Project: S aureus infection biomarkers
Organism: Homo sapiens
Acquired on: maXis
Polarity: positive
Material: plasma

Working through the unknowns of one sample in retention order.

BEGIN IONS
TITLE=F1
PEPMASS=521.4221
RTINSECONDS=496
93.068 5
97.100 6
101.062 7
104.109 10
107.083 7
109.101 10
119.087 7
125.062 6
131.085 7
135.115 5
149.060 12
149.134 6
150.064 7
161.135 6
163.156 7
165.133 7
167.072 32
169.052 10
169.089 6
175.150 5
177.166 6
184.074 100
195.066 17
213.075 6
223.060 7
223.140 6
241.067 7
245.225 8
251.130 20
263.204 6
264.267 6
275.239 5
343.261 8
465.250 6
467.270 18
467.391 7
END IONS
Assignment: Fragments with one fitting formula: 131.085 C10H11+, 109.101 C8H13+, 97.100 C7H13+.

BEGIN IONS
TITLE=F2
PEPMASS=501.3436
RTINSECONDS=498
121.066 9 C8H9O+
123.080 8 C8H11O+
139.074 4
141.055 10 C7H9O3+
149.060 35 C9H9O2+
151.076 31 C9H11O2+
152.077 4
167.070 51 C9H11O3+
169.050 40 C8H9O4+
169.086 16 C9H13O3+
170.055 6
170.089 3
177.055 9
179.036 5
179.073 7
180.072 3
185.081 4
195.065 100 C10H11O4+
196.070 14
197.081 25 C10H13O4+
213.076 31 C10H13O5+
214.080 5
221.045 5
223.061 60 C11H11O5+
223.135 8
224.066 9
241.072 44 C11H13O6+
242.073 3
251.129 17
252.129 3
269.137 4 C14H21O5+
279.121 3
297.136 7
499.306 17
END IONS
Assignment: Best ion formula, uncertain: C27H49O8+. Another ion of the same compound would help confirm this. (p = 0.78)

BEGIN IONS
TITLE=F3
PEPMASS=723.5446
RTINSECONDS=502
86.095 7
101.060 8 C5H9O2+
125.000 5
133.086 5
146.982 31 C2H5NaO4P+
147.047 10
147.104 4
164.994 6
184.075 100 C12H10NO+
185.075 10
191.081 5
280.261 8
349.193 3
361.280 6 C20H38N2NaO2+
500.478 4
540.394 5
540.483 99
541.483 29
542.494 48 C36H64NO2+
543.500 13
649.358 4
664.479 59
665.476 25
666.493 45
667.490 9
721.439 7
723.546 11 C39H77N2NaO6P+ (precursor)
END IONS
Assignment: Composition C39H77N2NaO6P+; not identified further. Class: Sphingolipids. This scan alone may not settle the call. (p = 0.93)

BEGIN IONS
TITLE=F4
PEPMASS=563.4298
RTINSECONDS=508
184.070 4
247.166 9 C14H24NaO2+
283.193 5
339.252 100
340.256 20
563.431 19 C32H60NaO6+ (precursor)
END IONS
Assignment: Best ion formula, uncertain: C32H60NaO6+. (p = 0.59)

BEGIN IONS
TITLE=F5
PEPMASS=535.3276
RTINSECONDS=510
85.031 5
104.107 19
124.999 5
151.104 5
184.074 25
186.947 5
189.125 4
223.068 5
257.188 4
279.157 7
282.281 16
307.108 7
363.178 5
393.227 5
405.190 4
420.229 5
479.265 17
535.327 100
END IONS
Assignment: Mass differences fit C4H8 to 479.265. Fragments with one fitting formula: 104.107 C5H14NO+.

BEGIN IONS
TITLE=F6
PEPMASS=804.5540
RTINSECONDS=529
86.097 4
146.982 56 C2H5NaO4P+
184.074 41
313.274 10 C19H37O3+
489.241 5
599.506 15
600.507 6
621.488 100
622.492 41
623.496 8
625.520 4
745.481 51 C41H71NaO8P+
746.485 23
747.486 5
804.553 49 C44H80NNaO8P+ (precursor)
END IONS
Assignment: A weak lead: PC 36:4, C44H80NO8P, [M+Na]+. (p = 0.60)

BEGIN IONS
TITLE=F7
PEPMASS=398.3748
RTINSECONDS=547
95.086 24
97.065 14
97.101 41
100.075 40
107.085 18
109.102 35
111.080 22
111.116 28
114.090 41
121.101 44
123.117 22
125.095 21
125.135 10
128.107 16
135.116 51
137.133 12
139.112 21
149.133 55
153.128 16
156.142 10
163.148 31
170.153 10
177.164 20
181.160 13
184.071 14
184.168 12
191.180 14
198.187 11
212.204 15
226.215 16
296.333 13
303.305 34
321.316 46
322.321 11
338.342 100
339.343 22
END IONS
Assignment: Fragments with one fitting formula: 163.148 C12H19+, 153.128 C10H17O+, 137.133 C10H17+, 135.116 C10H15+, 123.117 C9H15+, 121.101 C9H13+, 111.116 C8H15+, 109.102 C8H13+, 107.085 C8H11+, 97.101 C7H13+, 97.065 C6H9O+, 95.086 C7H11+.

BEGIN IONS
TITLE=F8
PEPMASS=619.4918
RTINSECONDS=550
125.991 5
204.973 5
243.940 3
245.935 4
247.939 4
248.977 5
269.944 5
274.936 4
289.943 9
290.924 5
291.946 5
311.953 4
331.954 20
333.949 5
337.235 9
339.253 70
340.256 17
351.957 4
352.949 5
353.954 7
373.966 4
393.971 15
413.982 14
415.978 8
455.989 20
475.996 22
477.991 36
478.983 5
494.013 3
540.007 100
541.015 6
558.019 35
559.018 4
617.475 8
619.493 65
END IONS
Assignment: Best ion formula, uncertain: C36H68NaO6+. Another ion of the same compound would help confirm this. Much of the strong signal is not assigned to this ion.

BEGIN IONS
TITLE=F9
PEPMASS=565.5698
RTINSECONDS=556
119.087 4
145.100 4
185.131 5 C14H17+
211.150 3
281.294 16 C18H37N2+
282.281 84
283.280 17
299.303 13 C18H39N2O+
300.307 4
309.324 14 C20H41N2+
310.311 100 C20H40NO+
311.316 21
327.336 19 C20H43N2O+
END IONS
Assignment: [M+H]+ of C36H72N2O2; probably N-[2-(hexadecanoylamino)ethyl]octadecanamide, CCCCCCCCCCCCCCCCCC(=O)NCCNC(=O)CCCCCCCCCCCCCCC or a near isomer. (p = 0.72).
Structure candidates for C36H72N2O2 [M+H]+, most likely first: N-[2-(hexadecanoylamino)ethyl]octadecanamide, CCCCCCCCCCCCCCCCCC(=O)NCCNC(=O)CCCCCCCCCCCCCCC: 0.72; other: 0.28

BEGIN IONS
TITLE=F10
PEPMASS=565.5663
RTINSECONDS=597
235.155 7
281.296 21 C18H37N2+
282.279 100 C18H36NO+
283.283 29
284.298 5
299.294 7 C19H39O2+
309.328 7 C20H41N2+
310.274 9 C19H36NO2+
310.310 72 C20H40NO+
311.312 25
327.332 8
328.339 6
438.354 7
563.422 5
END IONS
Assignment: [M+H]+ of C36H72N2O2; probably N-[2-(hexadecanoylamino)ethyl]octadecanamide, CCCCCCCCCCCCCCCCCC(=O)NCCNC(=O)CCCCCCCCCCCCCCC or a near isomer. (p = 0.72).
Structure candidates for C36H72N2O2 [M+H]+, most likely first: N-[2-(hexadecanoylamino)ethyl]octadecanamide, CCCCCCCCCCCCCCCCCC(=O)NCCNC(=O)CCCCCCCCCCCCCCC: 0.72; other: 0.28

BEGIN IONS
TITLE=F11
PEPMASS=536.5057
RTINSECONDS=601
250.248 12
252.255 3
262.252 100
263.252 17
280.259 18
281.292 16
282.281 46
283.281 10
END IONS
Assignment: Composition C34H66NO3+; not identified further. This scan alone may not settle the call.

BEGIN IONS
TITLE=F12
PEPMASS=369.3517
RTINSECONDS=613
91.051 8
93.072 14
95.087 15
105.072 30
107.085 13 C8H11+
109.100 27 C8H13+
119.086 29 C9H11+
121.101 22 C9H13+
123.116 8 C9H15+
131.089 7
133.101 20 C10H13+
135.117 23 C10H15+
145.101 10 C11H13+
147.118 100
148.122 10
149.136 20
159.116 18 C12H15+
161.132 63 C12H17+
162.135 7
163.147 8 C12H19+
173.131 6 C13H17+
175.149 30 C13H19+
176.147 8
177.157 8
187.146 7 C14H19+
189.165 12
193.190 5
201.163 9 C15H21+
203.178 12 C15H23+
215.177 18 C16H23+
217.196 9
229.192 8
233.219 6
243.220 5
247.245 6
369.356 17
END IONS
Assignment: Composition C27H45+; not identified further. Class: Steroids and steroid derivatives. (p = 1.00)

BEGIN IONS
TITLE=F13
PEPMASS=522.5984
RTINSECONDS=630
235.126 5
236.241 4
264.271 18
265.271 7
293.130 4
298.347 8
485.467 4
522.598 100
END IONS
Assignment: Best ion formula, uncertain: C36H76N+.

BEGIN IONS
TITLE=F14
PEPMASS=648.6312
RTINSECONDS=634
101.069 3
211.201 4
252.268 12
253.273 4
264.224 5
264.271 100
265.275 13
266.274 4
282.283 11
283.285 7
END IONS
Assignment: Composition C42H82NO3+; not identified further. This scan alone may not settle the call.

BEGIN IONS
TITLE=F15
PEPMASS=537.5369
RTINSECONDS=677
281.294 13 C18H37N2+
282.279 100 C18H36NO+
283.282 22
299.304 19 C18H39N2O+
300.308 5
END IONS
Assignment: [M+H]+ of C34H68N2O2; a weak lead is N-[2-(hexadecanoylamino)ethyl]hexadecanamide, CCCCCCCCCCCCCCCC(=O)NCCNC(=O)CCCCCCCCCCCCCCC or something close to it. (p = 0.68).
Structure candidates for C34H68N2O2 [M+H]+, most likely first: N-[2-(hexadecanoylamino)ethyl]hexadecanamide, CCCCCCCCCCCCCCCC(=O)NCCNC(=O)CCCCCCCCCCCCCCC: 0.68; other: 0.32

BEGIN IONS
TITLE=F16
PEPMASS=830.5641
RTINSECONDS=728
86.096 4 C5H12N+
146.980 100
159.117 4 C12H15+
164.991 7 C2H7NaO5P+
184.071 31
226.953 12
489.232 3
515.257 4
625.514 16
626.516 5
647.498 64
648.506 29
649.510 19
650.508 7
650.584 16
651.563 4
760.490 6 C41H72NNaO8P+
771.405 10
771.485 29 C43H73NaO8P+
772.489 14
773.503 10 C43H75NaO8P+
774.542 6
774.587 11
775.550 4
830.565 29 C46H82NNaO8P+ (precursor)
END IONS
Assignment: Composition C46H82NNaO8P+; not identified further. Class: Glycerophospholipids. (p = 0.94)
